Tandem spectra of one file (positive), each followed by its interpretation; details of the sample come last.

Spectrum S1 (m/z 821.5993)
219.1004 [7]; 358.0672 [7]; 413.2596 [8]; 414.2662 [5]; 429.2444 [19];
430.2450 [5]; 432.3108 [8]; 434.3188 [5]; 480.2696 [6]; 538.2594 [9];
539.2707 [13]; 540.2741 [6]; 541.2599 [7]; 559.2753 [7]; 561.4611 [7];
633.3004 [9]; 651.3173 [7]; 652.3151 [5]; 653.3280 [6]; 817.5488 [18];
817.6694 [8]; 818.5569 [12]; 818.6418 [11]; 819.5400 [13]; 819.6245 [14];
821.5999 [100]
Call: Best ion formula, uncertain: C46H87NaO8P+. Another ion of the same compound would help confirm this. Eluted at 11.3 min.

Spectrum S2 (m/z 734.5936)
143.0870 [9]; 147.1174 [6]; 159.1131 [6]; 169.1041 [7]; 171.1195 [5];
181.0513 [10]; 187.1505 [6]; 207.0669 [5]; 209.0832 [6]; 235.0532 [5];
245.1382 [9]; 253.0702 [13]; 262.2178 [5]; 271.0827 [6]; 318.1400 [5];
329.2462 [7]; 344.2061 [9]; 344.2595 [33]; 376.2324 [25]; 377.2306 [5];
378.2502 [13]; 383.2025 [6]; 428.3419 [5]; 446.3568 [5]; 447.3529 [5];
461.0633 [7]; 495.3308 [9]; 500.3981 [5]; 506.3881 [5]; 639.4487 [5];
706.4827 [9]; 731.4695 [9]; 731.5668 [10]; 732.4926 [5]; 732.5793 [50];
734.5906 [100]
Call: Best ion formula, uncertain: C42H81NNaO7+. Another ion of the same compound would help confirm this. Confidence 0.77. Eluted at 11.9 min.
Fragment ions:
- m/z 734.5906 precursor
- m/z 495.3308 C26H48NaO7+
- m/z 446.3568 C26H49NNaO3+
- m/z 428.3419 C24H46NO5+
- m/z 378.2502 C18H36NO7+
- m/z 262.2178 C17H28NO+
- m/z 207.0669 C11H11O4+
- m/z 181.0513 C9H9O4+
- m/z 147.1174 C11H15+
- m/z 143.0870 C11H11+

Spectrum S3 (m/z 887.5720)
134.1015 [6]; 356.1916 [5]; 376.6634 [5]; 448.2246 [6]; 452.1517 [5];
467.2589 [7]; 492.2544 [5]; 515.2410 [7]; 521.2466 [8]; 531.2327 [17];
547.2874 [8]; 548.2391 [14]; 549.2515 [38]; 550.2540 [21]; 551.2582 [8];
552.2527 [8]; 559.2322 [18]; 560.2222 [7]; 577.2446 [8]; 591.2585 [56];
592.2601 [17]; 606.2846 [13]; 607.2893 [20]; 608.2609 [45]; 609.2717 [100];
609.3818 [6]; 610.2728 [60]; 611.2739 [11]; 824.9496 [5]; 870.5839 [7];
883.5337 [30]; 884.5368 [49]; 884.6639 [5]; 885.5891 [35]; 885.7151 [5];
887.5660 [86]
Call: Best ion formula, uncertain: C55H75N4O6+. Confidence 0.58. Eluted at 11.1 min.
Fragment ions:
- m/z 887.5660 precursor
- m/z 609.2717 C35H37N4O6+
- m/z 607.2893 C36H39N4O5+
- m/z 606.2846 C38H40NO6+
- m/z 591.2585 C35H35N4O5+
- m/z 577.2446 C34H33N4O5+
- m/z 560.2222 C34H30N3O5+
- m/z 559.2322 C34H31N4O4+
- m/z 552.2527 C33H34N3O5+
- m/z 550.2540 C35H36NO5+
- m/z 549.2515 C33H33N4O4+
- m/z 548.2391 C35H34NO5+
- m/z 531.2327 C34H31N2O4+
- m/z 521.2466 C33H33N2O4+
- m/z 452.1517 C28H22NO5+
Chance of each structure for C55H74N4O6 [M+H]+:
- 19% Bacteriochlorophyll B, CC=C1c2cc3[nH]c4c(c3C)C(=O)C(C(=O)OC)c4c3nc(cc4[nH]c(cc(n2)C1C)c(C(C)=O)c4C)C(C)C3CCC(=O)OCC=C(C)CCCC(C)CCCC(C)CCCC(C)C
- 5% C=Cc1c2[nH]c(c1C)C=C1NC(=C3c4[nH]c(c(C)c4C(=O)C3C(=O)OC)C=c3[nH]c(c(C=O)c3CC)=C2)C(CCC(=O)OCC=C(C)CCCC(C)CCCC(C)CCCC(C)C)C1C
- 76% not listed

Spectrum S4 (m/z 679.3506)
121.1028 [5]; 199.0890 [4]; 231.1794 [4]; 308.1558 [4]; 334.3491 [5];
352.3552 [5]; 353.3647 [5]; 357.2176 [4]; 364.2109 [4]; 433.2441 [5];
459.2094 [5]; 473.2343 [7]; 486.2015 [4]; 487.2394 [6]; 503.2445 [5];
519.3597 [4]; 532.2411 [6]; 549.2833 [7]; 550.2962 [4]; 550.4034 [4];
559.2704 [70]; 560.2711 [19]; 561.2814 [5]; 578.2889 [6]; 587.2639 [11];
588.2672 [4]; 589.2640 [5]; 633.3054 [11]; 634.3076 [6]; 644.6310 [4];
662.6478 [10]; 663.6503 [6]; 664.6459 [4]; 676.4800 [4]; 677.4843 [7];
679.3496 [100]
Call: Best ion formula, uncertain: C40H47N4O6+. This scan alone may not settle the call. Confidence 0.72. Eluted at 12.1 min.
Fragment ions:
- m/z 679.3496 precursor
- m/z 633.3054 C38H41N4O5+ (loss of C2H6O)
- m/z 578.2889 C37H40NO5+
- m/z 559.2704 C35H35N4O3+
- m/z 549.2833 C34H37N4O3+
- m/z 519.3597 C38H47O+
- m/z 459.2094 C31H27N2O2+
- m/z 364.2109 C20H30NO5+
- m/z 231.1794 C10H23N4O2+
- m/z 199.0890 C12H11N2O+
- m/z 121.1028 C9H13+

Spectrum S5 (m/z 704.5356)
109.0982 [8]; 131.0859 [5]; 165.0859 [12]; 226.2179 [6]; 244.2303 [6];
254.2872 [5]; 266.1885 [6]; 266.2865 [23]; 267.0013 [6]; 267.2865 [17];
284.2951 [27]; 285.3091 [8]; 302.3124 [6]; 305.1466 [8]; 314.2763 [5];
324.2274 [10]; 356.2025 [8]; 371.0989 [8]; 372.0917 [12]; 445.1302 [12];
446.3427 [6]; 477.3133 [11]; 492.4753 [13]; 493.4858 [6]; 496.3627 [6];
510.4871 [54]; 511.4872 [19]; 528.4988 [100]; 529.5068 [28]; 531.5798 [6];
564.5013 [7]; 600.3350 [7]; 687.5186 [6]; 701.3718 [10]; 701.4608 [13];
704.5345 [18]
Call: [M+H]+ of C38H73NO10; probably Alpha-Galactouronosylceramide II, CCCCCCCCCCCCCCCC(O)C(COC1OC(C(=O)O)C(O)C(O)C1O)NC(=O)C(O)CCCCCCCCCCCC or a near isomer. Confidence 0.71. Eluted at 11.2 min.
Fragment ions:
- m/z 704.5345 precursor
- m/z 564.5013 C35H66NO4+
- m/z 528.4988 C32H66NO4+
- m/z 511.4872 C36H63O+
- m/z 510.4871 C32H64NO3+
- m/z 492.4753 C32H62NO2+
- m/z 446.3427 C24H48NO6+
- m/z 284.2951 C18H38NO+
- m/z 266.2865 C18H36N+
- m/z 266.1885 C19H24N+
- m/z 254.2872 C17H36N+
- m/z 226.2179 C14H28NO+
- m/z 131.0859 C10H11+
Chance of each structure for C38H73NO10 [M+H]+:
- 71% Alpha-Galactouronosylceramide II, CCCCCCCCCCCCCCCC(O)C(COC1OC(C(=O)O)C(O)C(O)C1O)NC(=O)C(O)CCCCCCCCCCCC
- 29% not listed

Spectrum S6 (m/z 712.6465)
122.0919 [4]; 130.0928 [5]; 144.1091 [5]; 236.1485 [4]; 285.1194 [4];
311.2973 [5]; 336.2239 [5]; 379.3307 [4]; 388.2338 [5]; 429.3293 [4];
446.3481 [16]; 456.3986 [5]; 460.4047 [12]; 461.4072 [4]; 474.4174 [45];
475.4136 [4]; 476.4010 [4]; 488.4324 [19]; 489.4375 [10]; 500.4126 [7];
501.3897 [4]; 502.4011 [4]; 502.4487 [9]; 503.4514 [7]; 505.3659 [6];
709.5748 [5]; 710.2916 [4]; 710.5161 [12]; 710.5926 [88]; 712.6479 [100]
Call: Best ion formula, uncertain: C43H86NO6+. Confidence 0.50. Eluted at 13.4 min.
Fragment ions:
- m/z 712.6479 precursor
- m/z 502.4487 C29H60NO5+
- m/z 488.4324 C28H58NO5+
- m/z 474.4174 C27H56NO5+
- m/z 460.4047 C26H54NO5+
- m/z 446.3481 C24H48NO6+
- m/z 311.2973 C20H39O2+
- m/z 236.1485 C10H22NO5+

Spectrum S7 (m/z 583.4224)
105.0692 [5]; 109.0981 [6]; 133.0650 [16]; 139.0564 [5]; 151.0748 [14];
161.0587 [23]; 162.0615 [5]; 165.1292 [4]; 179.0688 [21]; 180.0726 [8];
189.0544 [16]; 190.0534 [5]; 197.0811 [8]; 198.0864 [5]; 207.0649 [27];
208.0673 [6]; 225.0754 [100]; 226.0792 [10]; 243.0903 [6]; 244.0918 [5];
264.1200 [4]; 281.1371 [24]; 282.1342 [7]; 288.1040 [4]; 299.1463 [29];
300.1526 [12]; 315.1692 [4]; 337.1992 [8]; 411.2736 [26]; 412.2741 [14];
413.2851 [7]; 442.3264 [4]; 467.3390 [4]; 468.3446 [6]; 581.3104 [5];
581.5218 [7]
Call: C33H59O8+; most likely C33H58O8 as [M+H]+. No structure assigned. Another ion of the same compound would help confirm this. Confidence 0.73. Eluted at 12.0 min.
Fragment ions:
- m/z 467.3390 C27H47O6+
- m/z 413.2851 C23H41O6+
- m/z 411.2736 C23H39O6+
- m/z 337.1992 C19H29O5+
- m/z 281.1371 C15H21O5+
- m/z 225.0754 C11H13O5+
- m/z 207.0649 C11H11O4+
- m/z 197.0811 C10H13O4+
- m/z 189.0544 C11H9O3+
- m/z 179.0688 C10H11O3+
- m/z 161.0587 C10H9O2+
- m/z 151.0748 C9H11O2+
- m/z 133.0650 C9H9O+
- m/z 105.0692 C8H9+

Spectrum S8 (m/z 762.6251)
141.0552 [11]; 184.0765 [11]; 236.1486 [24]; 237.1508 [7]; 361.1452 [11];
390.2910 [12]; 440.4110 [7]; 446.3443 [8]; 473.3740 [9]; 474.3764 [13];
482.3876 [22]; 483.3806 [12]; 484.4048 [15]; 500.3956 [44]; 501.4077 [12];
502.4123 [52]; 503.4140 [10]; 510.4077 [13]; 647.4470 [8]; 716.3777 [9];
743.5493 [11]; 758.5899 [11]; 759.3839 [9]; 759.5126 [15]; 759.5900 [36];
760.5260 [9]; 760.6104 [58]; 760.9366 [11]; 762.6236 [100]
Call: Best ion formula, uncertain: C44H85NNaO7+. Another ion of the same compound would help confirm this. Confidence 0.76. Eluted at 12.6 min.
Fragment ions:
- m/z 762.6236 precursor
- m/z 510.4077 C28H57NNaO5+
- m/z 502.4123 C28H56NO6+
- m/z 484.4048 C28H54NO5+
- m/z 482.3876 C28H52NO5+
- m/z 474.3764 C26H52NO6+
- m/z 446.3443 C24H48NO6+
- m/z 440.4110 C27H54NO3+
- m/z 236.1486 C10H22NO5+
- m/z 184.0765 C12H10NO+
- m/z 141.0552 C7H9O3+

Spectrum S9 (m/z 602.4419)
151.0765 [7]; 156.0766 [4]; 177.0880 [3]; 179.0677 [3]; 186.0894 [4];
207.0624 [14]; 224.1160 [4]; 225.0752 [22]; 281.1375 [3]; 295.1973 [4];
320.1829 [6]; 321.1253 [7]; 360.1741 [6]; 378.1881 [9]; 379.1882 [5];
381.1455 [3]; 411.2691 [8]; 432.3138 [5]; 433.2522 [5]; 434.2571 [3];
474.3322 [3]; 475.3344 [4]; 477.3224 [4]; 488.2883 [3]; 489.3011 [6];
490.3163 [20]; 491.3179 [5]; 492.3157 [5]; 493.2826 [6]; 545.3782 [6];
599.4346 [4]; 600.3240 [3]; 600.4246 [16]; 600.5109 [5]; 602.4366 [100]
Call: Best ion formula, uncertain: C36H60NO6+. Another ion of the same compound would help confirm this. Eluted at 12.2 min.

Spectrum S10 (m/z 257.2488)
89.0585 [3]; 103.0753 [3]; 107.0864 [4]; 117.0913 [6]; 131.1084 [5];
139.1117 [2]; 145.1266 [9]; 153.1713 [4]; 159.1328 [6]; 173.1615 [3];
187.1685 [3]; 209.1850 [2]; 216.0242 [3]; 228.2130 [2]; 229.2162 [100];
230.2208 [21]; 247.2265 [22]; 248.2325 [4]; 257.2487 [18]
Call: [M+H]+ of C16H32O2; a weak lead is Ethyl myristate, CCCCCCCCCCCCCC(=O)OCC or something close to it. Class: Fatty Acyls. Confidence 0.68. Eluted at 11.1 min.
Fragment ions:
- m/z 257.2487 precursor
- m/z 229.2162 C14H29O2+ (loss of C2H4)
- m/z 131.1084 C7H15O2+
- m/z 117.0913 C6H13O2+
Chance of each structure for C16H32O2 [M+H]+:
- 68% Ethyl myristate, CCCCCCCCCCCCCC(=O)OCC
- 32% not listed

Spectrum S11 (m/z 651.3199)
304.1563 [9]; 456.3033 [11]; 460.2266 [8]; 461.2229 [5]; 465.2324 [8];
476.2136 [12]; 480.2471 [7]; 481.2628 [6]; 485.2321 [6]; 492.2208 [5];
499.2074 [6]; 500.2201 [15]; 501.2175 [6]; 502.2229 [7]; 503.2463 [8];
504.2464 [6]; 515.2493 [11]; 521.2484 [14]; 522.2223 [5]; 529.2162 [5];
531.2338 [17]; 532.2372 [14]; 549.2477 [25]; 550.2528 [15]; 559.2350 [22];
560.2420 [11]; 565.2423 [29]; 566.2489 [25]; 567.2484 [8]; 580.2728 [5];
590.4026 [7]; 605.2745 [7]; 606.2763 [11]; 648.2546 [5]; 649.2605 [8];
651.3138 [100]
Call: C38H43N4O6+; most likely C38H42N4O6 as [M+H]+. No structure assigned. This scan alone may not settle the call. Confidence 0.89. Eluted at 10.6 min.
Fragment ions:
- m/z 651.3138 precursor
- m/z 605.2745 C36H37N4O5+ (loss of C2H6O)
- m/z 580.2728 C36H38NO6+ (loss of C2H5N3)
- m/z 560.2420 C36H34NO5+ (loss of C2H9N3O)
- m/z 549.2477 C33H33N4O4+
- m/z 532.2372 C37H30N3O+
- m/z 521.2484 C33H33N2O4+
- m/z 499.2074 C31H31O6+
- m/z 492.2208 C32H30NO4+
- m/z 480.2471 C27H34N3O5+
- m/z 456.3033 C30H38N3O+
- m/z 304.1563 C17H22NO4+

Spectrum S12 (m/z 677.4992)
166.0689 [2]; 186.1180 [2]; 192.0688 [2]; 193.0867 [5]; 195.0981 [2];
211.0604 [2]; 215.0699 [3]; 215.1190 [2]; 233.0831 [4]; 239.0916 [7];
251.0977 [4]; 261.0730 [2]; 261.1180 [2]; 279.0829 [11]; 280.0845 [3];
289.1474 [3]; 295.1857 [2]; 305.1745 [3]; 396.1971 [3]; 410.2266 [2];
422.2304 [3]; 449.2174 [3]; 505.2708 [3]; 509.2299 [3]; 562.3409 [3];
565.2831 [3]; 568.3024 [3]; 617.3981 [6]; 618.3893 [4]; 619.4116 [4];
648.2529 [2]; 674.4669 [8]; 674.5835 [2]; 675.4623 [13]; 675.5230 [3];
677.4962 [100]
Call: Best ion formula, uncertain: C38H70NaO8+. Another ion of the same compound would help confirm this. Eluted at 11.7 min.

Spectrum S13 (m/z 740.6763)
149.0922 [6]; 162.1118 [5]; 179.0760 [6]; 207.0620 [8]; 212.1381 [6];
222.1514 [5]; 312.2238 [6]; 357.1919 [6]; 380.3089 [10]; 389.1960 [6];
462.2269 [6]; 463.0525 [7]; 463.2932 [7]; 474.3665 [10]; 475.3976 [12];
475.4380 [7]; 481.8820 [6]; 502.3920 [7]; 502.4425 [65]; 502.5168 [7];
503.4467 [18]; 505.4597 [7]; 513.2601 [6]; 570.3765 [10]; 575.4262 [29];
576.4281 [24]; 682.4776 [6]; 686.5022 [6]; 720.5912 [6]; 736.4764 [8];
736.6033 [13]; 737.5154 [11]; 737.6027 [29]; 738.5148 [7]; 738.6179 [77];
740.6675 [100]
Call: Best ion formula, uncertain: C45H90NO6+. Eluted at 13.1 min.

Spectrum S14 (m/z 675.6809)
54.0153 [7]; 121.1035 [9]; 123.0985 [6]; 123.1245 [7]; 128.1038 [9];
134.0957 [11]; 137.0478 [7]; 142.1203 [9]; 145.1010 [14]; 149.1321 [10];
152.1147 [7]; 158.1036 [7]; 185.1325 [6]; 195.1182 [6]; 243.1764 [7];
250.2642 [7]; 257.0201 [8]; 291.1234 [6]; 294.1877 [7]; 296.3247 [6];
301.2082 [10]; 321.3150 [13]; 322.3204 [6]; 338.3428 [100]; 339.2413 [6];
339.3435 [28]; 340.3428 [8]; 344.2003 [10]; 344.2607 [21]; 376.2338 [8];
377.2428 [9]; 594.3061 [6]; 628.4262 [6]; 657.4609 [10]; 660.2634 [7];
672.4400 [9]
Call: Composition C44H87N2O2+; not identified further. This scan alone may not settle the call. Confidence 0.92. Eluted at 11.5 min.
Fragment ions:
- m/z 338.3428 C22H44NO+
- m/z 321.3150 C22H41O+
- m/z 243.1764 C17H23O+
- m/z 185.1325 C14H17+
- m/z 149.1321 C11H17+
- m/z 145.1010 C11H13+
- m/z 134.0957 C9H12N+

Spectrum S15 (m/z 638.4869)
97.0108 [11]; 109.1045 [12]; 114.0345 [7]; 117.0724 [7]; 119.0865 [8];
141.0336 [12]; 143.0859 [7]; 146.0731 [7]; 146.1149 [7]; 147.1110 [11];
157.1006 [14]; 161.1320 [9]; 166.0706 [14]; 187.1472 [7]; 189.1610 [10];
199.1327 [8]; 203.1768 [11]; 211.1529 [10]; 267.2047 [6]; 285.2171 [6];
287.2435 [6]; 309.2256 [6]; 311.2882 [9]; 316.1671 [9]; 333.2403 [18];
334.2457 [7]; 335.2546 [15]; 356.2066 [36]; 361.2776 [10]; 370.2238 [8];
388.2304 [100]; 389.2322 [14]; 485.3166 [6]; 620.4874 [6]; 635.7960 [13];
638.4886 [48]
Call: Best ion formula, uncertain: C41H65O5+. What was isolated is the M+1 isotope of that ion. Eluted at 12.0 min.

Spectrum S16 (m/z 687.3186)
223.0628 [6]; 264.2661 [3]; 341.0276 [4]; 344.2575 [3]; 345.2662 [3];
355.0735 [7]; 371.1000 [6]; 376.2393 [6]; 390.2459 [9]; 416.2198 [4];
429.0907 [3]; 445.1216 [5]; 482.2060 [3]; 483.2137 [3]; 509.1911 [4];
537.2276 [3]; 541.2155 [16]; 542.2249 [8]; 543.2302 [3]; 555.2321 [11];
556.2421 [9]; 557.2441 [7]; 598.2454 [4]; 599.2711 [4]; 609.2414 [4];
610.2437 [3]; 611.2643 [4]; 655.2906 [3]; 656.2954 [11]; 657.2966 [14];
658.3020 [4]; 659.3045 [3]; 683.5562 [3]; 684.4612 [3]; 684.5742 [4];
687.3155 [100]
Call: C39H44N4NaO6+; most likely C39H44N4O6 as [M+Na]+. No structure assigned. Class: Tetrapyrroles and derivatives. Another ion of the same compound would help confirm this. Confidence 0.87. Eluted at 11.7 min.
Fragment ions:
- m/z 687.3155 precursor
- m/z 655.2906 C38H40N4NaO5+ (loss of CH4O)
- m/z 445.1216 C28H17N2O4+
- m/z 390.2459 C26H32NO2+

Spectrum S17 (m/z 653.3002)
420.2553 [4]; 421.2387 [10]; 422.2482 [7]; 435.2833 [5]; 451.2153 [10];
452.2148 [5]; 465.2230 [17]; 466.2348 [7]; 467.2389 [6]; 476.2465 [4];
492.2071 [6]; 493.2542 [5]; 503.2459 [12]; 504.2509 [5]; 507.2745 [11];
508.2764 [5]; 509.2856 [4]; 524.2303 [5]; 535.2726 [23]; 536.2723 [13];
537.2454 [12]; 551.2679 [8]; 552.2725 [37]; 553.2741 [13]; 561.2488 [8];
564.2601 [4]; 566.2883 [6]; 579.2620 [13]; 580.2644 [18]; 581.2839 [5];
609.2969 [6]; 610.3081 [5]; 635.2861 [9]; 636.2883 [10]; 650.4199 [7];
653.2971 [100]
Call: C37H41N4O7+; most likely C37H40N4O7 as [M+H]+. No structure assigned. This scan alone may not settle the call. Confidence 0.76. Eluted at 10.8 min.
Fragment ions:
- m/z 653.2971 precursor
- m/z 635.2861 C37H39N4O6+ (loss of H2O)
- m/z 580.2644 C36H38NO6+ (loss of CH3N3O)
- m/z 579.2620 C34H35N4O5+ (loss of C3H6O2)
- m/z 561.2488 C34H33N4O4+ (loss of C3H8O3)
- m/z 551.2679 C33H35N4O4+
- m/z 537.2454 C32H33N4O4+
- m/z 524.2303 C35H30N3O2+
- m/z 476.2465 C29H34NO5+
- m/z 452.2148 C25H30N3O5+
- m/z 420.2553 C27H34NO3+

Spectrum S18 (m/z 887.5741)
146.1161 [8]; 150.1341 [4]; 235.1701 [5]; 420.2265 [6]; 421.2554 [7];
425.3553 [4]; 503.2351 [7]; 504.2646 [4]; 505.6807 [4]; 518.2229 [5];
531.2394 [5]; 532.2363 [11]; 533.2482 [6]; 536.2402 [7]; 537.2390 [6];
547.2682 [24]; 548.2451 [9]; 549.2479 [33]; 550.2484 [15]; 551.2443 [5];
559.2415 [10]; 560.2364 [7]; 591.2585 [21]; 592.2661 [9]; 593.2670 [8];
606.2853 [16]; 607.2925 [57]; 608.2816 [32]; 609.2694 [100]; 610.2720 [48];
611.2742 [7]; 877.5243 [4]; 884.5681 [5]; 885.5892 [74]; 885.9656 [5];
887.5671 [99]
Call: Best ion formula, uncertain: C55H75N4O6+. This scan alone may not settle the call. Confidence 0.68. Eluted at 11.6 min.
Fragment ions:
- m/z 887.5671 precursor
- m/z 609.2694 C35H37N4O6+
- m/z 608.2816 C36H38N3O6+
- m/z 607.2925 C36H39N4O5+
- m/z 606.2853 C38H40NO6+
- m/z 593.2670 C36H37N2O6+
- m/z 592.2661 C37H38NO6+
- m/z 591.2585 C35H35N4O5+
- m/z 559.2415 C37H35O5+
- m/z 551.2443 C35H35O6+
- m/z 549.2479 C33H33N4O4+
- m/z 548.2451 C35H34NO5+
- m/z 547.2682 C34H35N4O3+
- m/z 537.2390 C33H33N2O5+
- m/z 536.2402 C34H34NO5+
- m/z 533.2482 C34H33N2O4+
- m/z 531.2394 C33H31N4O3+
- m/z 504.2646 C33H34N3O2+
- m/z 420.2265 C25H30N3O3+
- m/z 235.1701 C15H23O2+

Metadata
Organism or sample type: Cyanobacteria
MS platform: maXis
Preparation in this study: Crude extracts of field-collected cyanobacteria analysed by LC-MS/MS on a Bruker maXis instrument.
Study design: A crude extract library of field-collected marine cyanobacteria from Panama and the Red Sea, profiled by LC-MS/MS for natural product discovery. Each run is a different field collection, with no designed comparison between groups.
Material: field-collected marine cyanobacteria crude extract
Method: maXis LC-MS/MS
Project: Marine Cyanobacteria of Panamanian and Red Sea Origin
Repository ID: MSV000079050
